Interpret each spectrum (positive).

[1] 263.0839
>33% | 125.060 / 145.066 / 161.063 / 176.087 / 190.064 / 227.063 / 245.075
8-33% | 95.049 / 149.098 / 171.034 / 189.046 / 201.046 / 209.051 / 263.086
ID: Precursor loses H2O to 245.075, 2 H2O to 227.063, 3 H2O to 209.051. Elutes at 3.5 min.

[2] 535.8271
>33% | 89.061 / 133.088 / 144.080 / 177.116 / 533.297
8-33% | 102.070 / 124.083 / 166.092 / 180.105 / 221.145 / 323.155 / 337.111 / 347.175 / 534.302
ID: Low-mass fragments fit 89.061 C4H9O2+. Elutes at 3.9 min.

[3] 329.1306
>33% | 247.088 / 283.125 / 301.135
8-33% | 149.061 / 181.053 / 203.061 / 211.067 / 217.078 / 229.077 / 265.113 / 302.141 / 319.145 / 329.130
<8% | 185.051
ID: Precursor loses CO to 301.135, CH2O2 to 283.125, CH2O2 + H2O to 265.113. Formula candidates: C18H18FN2O3+ (91% of fragment height). The first would be C18H17FN2O3 as [M+H]+. Assuming C18H18FN2O3+: main product ions: 301.135 C17H18FN2O2+, 283.125 C17H16FN2O+, 265.113 C17H14FN2+, 211.067 C13H8FN2+, 203.061 C11H8FN2O+, 185.051 C11H6FN2+. Elutes at 3.3 min.

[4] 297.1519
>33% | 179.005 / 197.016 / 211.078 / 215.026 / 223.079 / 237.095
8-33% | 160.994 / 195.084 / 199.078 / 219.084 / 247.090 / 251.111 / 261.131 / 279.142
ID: Reads as metal adduct ion. Elutes at 3.7 min.

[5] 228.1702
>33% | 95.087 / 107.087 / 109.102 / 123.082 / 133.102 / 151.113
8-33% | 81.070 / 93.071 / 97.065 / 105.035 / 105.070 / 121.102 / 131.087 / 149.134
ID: C13H23O3+; most likely C13H22O3 as [M+H]+. No structure assigned. The selected precursor is its M+1 isotope peak. Elutes at 3.4 min.

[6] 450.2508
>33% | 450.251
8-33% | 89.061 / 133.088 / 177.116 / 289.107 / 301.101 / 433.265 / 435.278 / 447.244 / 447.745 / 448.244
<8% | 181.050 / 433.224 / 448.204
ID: Precursor loses NH3 to 433.224. Low-mass fragments fit 89.061 C4H9O2+. Elutes at 3.8 min.

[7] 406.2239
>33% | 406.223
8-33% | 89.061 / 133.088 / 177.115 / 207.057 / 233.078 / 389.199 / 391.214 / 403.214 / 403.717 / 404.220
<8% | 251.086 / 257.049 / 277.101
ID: Tentative composition C22H32NO6+. Another ion of the same compound would help confirm this. Elutes at 3.6 min.

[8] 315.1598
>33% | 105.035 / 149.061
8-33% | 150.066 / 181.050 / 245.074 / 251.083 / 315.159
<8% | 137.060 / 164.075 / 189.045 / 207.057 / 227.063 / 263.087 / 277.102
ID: C19H23O4+; most likely C19H22O4 as [M+H]+. No structure assigned. A better scan would help confirm this. Elutes at 3.4 min.
Peak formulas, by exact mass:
  m/z 105.035 C7H5O+
  m/z 137.060 C8H9O2+
  m/z 149.061 C9H9O2+
  m/z 181.050 C9H9O4+
  m/z 315.159 C19H23O4+ (precursor)
Possible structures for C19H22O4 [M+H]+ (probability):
  10% 2-(4-butoxyphenoxy)ethyl benzoate, CCCCOc1ccc(OCCOC(=O)c2ccccc2)cc1
  5% 2-[2-(1-phenylethoxy)ethoxy]ethyl benzoate, CC(OCCOCCOC(=O)c1ccccc1)c1ccccc1
  3% 2-[1-(4-ethylphenoxy)ethoxy]ethyl benzoate, CCc1ccc(OC(C)OCCOC(=O)c2ccccc2)cc1
  82% not listed

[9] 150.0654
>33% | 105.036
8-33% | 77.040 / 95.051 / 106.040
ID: Tentative composition C7H8N3O+. A better scan would help confirm this. Much of the strong signal is not assigned to this ion. Elutes at 3.7 min.

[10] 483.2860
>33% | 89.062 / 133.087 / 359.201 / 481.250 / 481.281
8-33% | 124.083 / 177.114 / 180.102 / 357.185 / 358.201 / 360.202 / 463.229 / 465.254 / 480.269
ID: Low-mass fragments fit 89.062 C4H9O2+. Elutes at 3.9 min.

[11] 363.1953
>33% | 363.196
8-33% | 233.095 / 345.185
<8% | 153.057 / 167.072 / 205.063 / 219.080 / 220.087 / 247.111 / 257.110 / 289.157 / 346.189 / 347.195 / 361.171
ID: Tentative composition C19H27N2O5+. Elutes at 3.6 min.
Peak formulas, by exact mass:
  m/z 167.072 C9H11O3+
  m/z 205.063 C10H9N2O3+
  m/z 219.080 C16H11O+
  m/z 233.095 C17H13O+
  m/z 289.157 C16H21N2O3+ (loss of C3H6O2)
  m/z 345.185 C19H25N2O4+ (loss of H2O)
  m/z 363.196 C19H27N2O5+ (precursor)

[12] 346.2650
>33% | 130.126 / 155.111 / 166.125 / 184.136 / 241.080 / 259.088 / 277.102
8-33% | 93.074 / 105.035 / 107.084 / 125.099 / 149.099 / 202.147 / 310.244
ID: Precursor loses 2 H2O to 310.244. Elutes at 4.0 min.

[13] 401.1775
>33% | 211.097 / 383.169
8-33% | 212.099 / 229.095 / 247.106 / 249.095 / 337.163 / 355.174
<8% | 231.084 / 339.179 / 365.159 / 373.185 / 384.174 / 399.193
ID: Precursor loses H2O to 383.169, CH2O2 to 355.174, CH2O2 + H2O to 337.163. Formula candidates: C14H29N2O11+ (88% of fragment height). The first would be C14H28N2O11 as [M+H]+. Assuming C14H29N2O11+: fragment formulas: 383.169 C14H27N2O10+, 373.185 C13H29N2O10+, 365.159 C14H25N2O9+, 355.174 C13H27N2O9+, 339.179 C13H27N2O8+, 337.163 C13H25N2O8+, 249.095 C10H17O7+, 231.084 C5H15N2O8+, 229.095 C7H17O8+, 211.097 C11H15O4+. Elutes at 3.5 min.

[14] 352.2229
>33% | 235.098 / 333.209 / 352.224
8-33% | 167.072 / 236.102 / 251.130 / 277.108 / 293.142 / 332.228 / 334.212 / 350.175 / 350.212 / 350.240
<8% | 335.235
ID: Tentative composition C16H31N3NaO4+. The call may need more than this one scan. Elutes at 3.9 min.

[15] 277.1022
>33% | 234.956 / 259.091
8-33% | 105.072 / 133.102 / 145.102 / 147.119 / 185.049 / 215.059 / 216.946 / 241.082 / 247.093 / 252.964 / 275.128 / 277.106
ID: Precursor loses H2O to 259.091, CH2O to 247.093, 2 H2O to 241.082. Elutes at 4.0 min.

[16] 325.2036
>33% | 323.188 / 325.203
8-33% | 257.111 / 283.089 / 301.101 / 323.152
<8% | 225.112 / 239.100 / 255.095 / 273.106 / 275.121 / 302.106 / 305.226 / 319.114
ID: Reads as metal adduct ion. Elutes at 3.8 min.

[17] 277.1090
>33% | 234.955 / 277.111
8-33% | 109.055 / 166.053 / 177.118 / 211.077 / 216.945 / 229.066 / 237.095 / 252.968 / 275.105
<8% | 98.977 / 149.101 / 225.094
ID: Unknown. Elutes at 3.9 min.

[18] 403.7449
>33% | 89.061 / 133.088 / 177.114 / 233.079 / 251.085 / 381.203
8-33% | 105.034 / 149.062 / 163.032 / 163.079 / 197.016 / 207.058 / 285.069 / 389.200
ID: Low-mass fragments fit 89.061 C4H9O2+. Elutes at 3.7 min.

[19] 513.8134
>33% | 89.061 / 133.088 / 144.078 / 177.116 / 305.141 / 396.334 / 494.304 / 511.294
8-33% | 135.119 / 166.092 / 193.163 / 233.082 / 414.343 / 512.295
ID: Low-mass fragments fit 135.119 C10H15+, 89.061 C4H9O2+. Elutes at 3.9 min.

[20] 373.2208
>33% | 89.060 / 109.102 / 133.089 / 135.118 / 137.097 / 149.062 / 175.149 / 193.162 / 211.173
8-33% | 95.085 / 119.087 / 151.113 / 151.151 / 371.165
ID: Composition C19H33O7+; not identified further. A better scan would help confirm this. Elutes at 3.6 min.

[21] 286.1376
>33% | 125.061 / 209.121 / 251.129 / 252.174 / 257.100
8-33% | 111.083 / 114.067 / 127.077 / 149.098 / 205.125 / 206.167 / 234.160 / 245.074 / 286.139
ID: Low-mass fragments fit 127.077 C7H11O2+. Elutes at 3.4 min.

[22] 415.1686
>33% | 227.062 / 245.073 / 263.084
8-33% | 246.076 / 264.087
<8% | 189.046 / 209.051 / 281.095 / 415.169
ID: Formula candidates: C22H27N2O4S+ (98% of fragment height). Elutes at 3.5 min.

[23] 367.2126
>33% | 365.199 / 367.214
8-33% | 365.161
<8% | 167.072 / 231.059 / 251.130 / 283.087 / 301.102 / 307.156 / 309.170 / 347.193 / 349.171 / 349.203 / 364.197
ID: Precursor loses H2O to 349.203. Formula candidates: C21H27N4O2+ (48% of fragment height); C17H35O6S+ (50% of fragment height). Elutes at 3.6 min.

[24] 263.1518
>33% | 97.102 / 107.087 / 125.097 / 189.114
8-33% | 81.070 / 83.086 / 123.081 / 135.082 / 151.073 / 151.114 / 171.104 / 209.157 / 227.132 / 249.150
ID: Probably MG 9:1;O2, C12H22O6, as [M+H]+. Elutes at 3.4 min.
Peak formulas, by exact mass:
  m/z 81.070 C6H9+
  m/z 83.086 C6H11+
  m/z 97.102 C7H13+
  m/z 107.087 C8H11+
  m/z 123.081 C8H11O+
  m/z 125.097 C8H13O+
  m/z 135.082 C9H11O+
  m/z 151.114 C10H15O+
  m/z 171.104 C9H15O3+ (loss of C3H8O3)
  m/z 189.114 C9H17O4+ (loss of C3H6O2)

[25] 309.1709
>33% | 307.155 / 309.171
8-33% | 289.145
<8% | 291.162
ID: Tentative composition C15H26NaO5+. A better scan would help confirm this. Much of the strong signal is not assigned to this ion. Elutes at 3.6 min.

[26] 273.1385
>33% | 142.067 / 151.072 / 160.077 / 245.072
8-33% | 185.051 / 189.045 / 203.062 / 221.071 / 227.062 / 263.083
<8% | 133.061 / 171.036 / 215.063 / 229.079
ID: Likely calcium adduct ion: CaC12H25O4+. Elutes at 3.4 min.

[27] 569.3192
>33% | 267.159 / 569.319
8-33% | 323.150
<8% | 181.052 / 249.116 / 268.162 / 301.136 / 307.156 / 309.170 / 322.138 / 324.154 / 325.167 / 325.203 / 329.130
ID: [M+Na]+ of C24H50O13; best candidate, uncertain: dodecaethylene glycol, OCCOCCOCCOCCOCCOCCOCCOCCOCCOCCOCCOCCO. Another ion of the same compound would help confirm this. Elutes at 3.3 min.
Peak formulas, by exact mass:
  m/z 181.052 C9H9O4+
  m/z 307.156 C17H23O5+
  m/z 569.319 C24H50NaO13+ (precursor)

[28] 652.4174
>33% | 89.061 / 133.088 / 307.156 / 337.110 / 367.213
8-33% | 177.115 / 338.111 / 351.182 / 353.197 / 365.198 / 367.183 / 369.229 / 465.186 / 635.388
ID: Tentative composition C28H62NO15+. A better scan would help confirm this. Elutes at 3.5 min.
Peak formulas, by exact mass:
  m/z 89.061 C4H9O2+
  m/z 133.088 C6H13O3+
  m/z 307.156 C17H23O5+
  m/z 351.182 C19H27O6+
  m/z 353.197 C19H29O6+
  m/z 635.388 C28H59O15+ (loss of NH3)

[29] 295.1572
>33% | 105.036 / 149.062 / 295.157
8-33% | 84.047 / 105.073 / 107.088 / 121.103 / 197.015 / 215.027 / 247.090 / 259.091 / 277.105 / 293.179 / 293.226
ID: Low-mass fragments fit 121.103 C9H13+, 107.088 C8H11+. Elutes at 4.0 min.

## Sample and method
Source: Homo sapiens
Mass spectrometer: impact
Material: Stool
Method: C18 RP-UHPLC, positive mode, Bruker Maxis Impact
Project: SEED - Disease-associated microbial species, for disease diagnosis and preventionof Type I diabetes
